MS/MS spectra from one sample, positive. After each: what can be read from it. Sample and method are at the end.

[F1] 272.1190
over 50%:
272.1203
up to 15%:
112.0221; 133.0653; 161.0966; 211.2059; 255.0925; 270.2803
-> The ion is C18H14N3+. A better scan would help confirm this. RT 9.8 min.

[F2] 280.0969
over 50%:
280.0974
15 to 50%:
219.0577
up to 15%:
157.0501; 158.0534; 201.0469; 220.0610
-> Tentative composition C18H16OP+. What was isolated is the M+1 isotope of that ion. RT 10.1 min.

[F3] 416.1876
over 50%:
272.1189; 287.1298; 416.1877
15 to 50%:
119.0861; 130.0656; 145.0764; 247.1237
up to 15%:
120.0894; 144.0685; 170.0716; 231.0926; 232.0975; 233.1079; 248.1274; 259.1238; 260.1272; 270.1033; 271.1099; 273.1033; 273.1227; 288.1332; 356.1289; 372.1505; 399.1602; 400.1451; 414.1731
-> By mass alone: 145.0764 C9H9N2+, 130.0656 C9H8N+, 119.0861 C9H11+. Possible markers: 130.0656 (indole methylene). RT 10.0 min.

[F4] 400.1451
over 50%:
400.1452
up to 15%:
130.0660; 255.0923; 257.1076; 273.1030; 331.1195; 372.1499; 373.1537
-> Neutral losses: CO to 372.1499. By mass alone: 130.0660 C9H8N+. RT 10.0 min.

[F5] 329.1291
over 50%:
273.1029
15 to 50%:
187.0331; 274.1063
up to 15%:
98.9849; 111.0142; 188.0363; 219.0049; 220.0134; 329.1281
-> Candidate ion formulas, none certain: C13H21N4O4S+, score 0.08. RT 10.0 min.

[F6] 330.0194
over 50%:
187.0331 [C10H7N2S+]; 330.0194 [C15H12N3S3+ (precursor)]
15 to 50%:
219.0052 [C10H7N2S2+]; 220.0135 [C10H8N2S2+•]; 273.1028
up to 15%:
98.9849; 111.0143; 136.0220; 141.9785; 188.0367; 189.0289; 221.0011; 265.0673; 274.1067; 296.0319 [C15H10N3S2+ (H2S lost)]
-> Tentative composition C15H12N3S3+. Confidence 0.66. RT 10.0 min.

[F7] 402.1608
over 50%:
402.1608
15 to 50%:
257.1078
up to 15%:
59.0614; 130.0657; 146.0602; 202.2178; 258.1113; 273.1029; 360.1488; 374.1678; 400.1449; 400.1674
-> By mass alone: 146.0602 C9H8NO+, 130.0657 C9H8N+. RT 9.8 min.

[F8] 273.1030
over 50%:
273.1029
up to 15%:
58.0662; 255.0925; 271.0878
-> Ion C18H13N2O+, likely [M+H]+ of C18H12N2O; structure open. RT 9.8 min.

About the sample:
Sample origin: Homo sapiens
Acquired on: Q Exactive
Sample: material: cultured cells
Data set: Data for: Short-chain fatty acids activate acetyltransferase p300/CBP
